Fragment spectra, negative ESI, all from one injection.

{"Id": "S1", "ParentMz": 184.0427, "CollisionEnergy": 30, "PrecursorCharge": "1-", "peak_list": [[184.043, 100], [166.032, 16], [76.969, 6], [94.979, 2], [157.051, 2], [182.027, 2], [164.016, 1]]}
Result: Mass differences fit H2O to 166.032. Eluted at 6.7 min.

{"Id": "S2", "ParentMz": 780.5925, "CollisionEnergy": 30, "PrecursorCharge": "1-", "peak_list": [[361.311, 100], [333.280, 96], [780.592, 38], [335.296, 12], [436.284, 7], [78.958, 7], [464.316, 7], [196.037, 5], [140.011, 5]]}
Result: A weak lead: PE O-40:4, C45H84NO7P, [M-H]-. Estimated probability 0.52. Eluted at 6.7 min.
Assigned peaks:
- 140.011 C2H7NO4P-
- 196.037 C5H11NO5P-
- 333.280 C22H37O2-
- 335.296 C22H39O2-
- 361.311 C24H41O2-
- 436.284 C21H43NO6P-
- 780.592 precursor

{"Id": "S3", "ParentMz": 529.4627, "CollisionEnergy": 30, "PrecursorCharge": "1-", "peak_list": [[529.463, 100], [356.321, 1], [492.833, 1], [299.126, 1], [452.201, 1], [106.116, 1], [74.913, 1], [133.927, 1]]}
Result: Composition C35H61O3-; not identified further. This scan alone may not settle the call. Eluted at 6.7 min.

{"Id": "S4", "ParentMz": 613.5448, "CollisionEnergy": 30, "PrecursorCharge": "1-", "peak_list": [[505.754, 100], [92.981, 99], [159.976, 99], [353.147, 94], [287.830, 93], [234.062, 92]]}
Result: Likely inorganic or metal-containing ion. Estimated probability 0.65. Eluted at 6.7 min.

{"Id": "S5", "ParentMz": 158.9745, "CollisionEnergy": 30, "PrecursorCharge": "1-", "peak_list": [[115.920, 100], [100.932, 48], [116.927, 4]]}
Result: Likely inorganic or metal-containing ion. Estimated probability 0.80. Eluted at 6.7 min.

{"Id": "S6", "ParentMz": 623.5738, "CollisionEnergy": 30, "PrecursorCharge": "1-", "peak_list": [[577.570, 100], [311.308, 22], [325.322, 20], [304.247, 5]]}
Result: Composition C38H75N2O4-; not identified further. Eluted at 6.7 min.

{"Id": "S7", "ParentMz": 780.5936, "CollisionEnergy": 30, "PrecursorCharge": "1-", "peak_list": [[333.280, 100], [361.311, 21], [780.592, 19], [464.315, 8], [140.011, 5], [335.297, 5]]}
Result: A weak lead: PE O-40:4, C45H84NO7P, [M-H]-. Estimated probability 0.52. Eluted at 6.7 min.
Assigned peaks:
- 140.011 C2H7NO4P-
- 333.280 C22H37O2-
- 361.311 C24H41O2-
- 464.315 C23H47NO6P-
- 780.592 precursor

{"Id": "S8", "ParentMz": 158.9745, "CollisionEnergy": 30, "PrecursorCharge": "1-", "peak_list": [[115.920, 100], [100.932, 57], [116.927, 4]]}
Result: Likely inorganic or metal-containing ion. Estimated probability 0.80. Eluted at 6.7 min.

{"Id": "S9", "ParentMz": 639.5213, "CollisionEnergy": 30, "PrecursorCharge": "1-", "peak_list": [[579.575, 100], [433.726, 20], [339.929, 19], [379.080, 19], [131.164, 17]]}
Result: Likely inorganic or metal-containing ion. This scan alone may not settle the call. Estimated probability 0.78. Eluted at 6.8 min.

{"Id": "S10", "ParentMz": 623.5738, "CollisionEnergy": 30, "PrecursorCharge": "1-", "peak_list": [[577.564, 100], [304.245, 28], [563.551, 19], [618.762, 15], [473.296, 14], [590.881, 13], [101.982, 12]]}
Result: Composition C38H75N2O4-; not identified further. This scan alone may not settle the call. Eluted at 6.8 min.

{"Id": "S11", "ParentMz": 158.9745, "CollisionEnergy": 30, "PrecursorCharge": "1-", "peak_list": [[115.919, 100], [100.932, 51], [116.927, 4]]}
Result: Likely inorganic or metal-containing ion. Estimated probability 0.80. Eluted at 6.8 min.

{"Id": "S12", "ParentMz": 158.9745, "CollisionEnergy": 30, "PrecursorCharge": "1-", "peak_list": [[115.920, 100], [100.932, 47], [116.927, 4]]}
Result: Likely inorganic or metal-containing ion. Estimated probability 0.80. Eluted at 6.8 min.

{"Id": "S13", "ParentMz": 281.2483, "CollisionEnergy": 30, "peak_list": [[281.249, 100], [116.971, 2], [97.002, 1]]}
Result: Likely inorganic or metal-containing ion. This scan alone may not settle the call. Estimated probability 0.78. Eluted at 6.9 min.

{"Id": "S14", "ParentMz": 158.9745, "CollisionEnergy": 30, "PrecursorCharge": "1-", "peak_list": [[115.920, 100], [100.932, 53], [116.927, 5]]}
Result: Likely inorganic or metal-containing ion. Estimated probability 0.80. Eluted at 6.9 min.

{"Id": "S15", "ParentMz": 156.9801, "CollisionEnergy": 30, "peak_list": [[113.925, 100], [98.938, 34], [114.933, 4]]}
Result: Likely inorganic or metal-containing ion. Estimated probability 0.80. The spectrum may be mixed. Eluted at 6.9 min.

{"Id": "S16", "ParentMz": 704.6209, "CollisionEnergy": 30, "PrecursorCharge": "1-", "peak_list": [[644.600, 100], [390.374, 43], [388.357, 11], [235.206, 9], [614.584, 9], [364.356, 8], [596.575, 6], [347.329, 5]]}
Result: A weak lead: Cer 42:3;O2, C42H79NO3, [M+CH3COO]-. Estimated probability 0.61. Eluted at 6.9 min.
Assigned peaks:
- 235.206 C16H27O-
- 388.357 C26H46NO-
- 390.374 C26H48NO-
- 644.600 C42H78NO3- (loss of C2H4O2)

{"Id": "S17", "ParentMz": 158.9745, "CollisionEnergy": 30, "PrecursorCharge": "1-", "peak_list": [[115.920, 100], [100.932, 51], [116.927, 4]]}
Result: Likely inorganic or metal-containing ion. Estimated probability 0.80. Eluted at 6.9 min.

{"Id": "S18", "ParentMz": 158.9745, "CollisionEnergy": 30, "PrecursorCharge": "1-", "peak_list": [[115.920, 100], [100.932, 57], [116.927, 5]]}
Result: Likely inorganic or metal-containing ion. Estimated probability 0.80. Eluted at 6.9 min.

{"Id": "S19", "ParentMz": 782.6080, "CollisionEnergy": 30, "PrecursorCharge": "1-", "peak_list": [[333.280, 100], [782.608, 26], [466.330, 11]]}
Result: C45H85NO7P-; most likely C45H86NO7P as [M-H]-. No structure assigned. Likely class: Glycerophospholipids. This scan alone may not settle the call. Estimated probability 0.92. Eluted at 7.0 min.
Assigned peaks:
- 333.280 C22H37O2-
- 466.330 C23H49NO6P-
- 782.608 precursor

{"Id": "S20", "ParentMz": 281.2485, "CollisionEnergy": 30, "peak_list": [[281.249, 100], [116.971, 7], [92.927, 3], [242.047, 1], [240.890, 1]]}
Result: Likely inorganic or metal-containing ion. This scan alone may not settle the call. Estimated probability 0.78. Eluted at 7.0 min.

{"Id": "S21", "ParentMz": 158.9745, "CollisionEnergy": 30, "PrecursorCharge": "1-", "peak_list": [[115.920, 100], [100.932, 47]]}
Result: Likely inorganic or metal-containing ion. Estimated probability 0.80. Eluted at 7.0 min.

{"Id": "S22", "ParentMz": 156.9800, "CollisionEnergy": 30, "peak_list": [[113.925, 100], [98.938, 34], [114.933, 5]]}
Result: Likely inorganic or metal-containing ion. Estimated probability 0.80. The spectrum may be mixed. Eluted at 7.0 min.

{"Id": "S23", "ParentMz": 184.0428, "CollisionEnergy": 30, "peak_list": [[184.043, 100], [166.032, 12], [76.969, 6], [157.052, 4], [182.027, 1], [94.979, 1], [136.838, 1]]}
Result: Mass differences fit H2O to 166.032. Eluted at 7.0 min.

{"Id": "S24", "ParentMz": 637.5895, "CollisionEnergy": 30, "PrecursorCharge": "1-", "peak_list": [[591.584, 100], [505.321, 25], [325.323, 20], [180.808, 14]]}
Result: Composition C39H77N2O4-; not identified further. This scan alone may not settle the call. Estimated probability 0.98. Eluted at 7.0 min.
Assigned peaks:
- 591.584 C38H75N2O2- (loss of CH2O2)

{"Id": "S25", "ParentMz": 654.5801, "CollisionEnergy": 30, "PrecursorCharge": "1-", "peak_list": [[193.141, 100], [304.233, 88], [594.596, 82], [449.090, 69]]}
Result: Likely inorganic or metal-containing ion. This scan alone may not settle the call. Estimated probability 0.78. Eluted at 7.0 min.

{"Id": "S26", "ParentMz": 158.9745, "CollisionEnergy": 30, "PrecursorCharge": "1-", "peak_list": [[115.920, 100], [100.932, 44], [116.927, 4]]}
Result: Likely inorganic or metal-containing ion. Estimated probability 0.80. Eluted at 7.1 min.

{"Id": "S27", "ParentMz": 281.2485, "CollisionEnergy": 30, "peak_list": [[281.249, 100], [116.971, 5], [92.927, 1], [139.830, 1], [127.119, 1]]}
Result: Likely inorganic or metal-containing ion. This scan alone may not settle the call. Estimated probability 0.78. Eluted at 7.1 min.

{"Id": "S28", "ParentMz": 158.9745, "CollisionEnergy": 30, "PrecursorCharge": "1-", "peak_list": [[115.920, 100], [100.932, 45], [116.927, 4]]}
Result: Likely inorganic or metal-containing ion. Estimated probability 0.80. Eluted at 7.1 min.

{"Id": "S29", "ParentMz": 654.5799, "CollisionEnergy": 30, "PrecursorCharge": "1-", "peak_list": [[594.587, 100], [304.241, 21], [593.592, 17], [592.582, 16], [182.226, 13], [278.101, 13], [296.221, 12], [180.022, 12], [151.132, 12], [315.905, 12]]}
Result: Likely inorganic or metal-containing ion. This scan alone may not settle the call. Estimated probability 0.78. Eluted at 7.1 min.

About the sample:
Organism: Homo sapiens
MS platform: Thermo Q Exactive HF hybrid Orbitrap
Treatment: fatty acid supplementation
Method: reversed phase C18, negative mode
Material: iPSC-derived cardiomyocytes
Genotype: HADHA mutant
Mass range: lowmz
Time: 6 days
Dataset: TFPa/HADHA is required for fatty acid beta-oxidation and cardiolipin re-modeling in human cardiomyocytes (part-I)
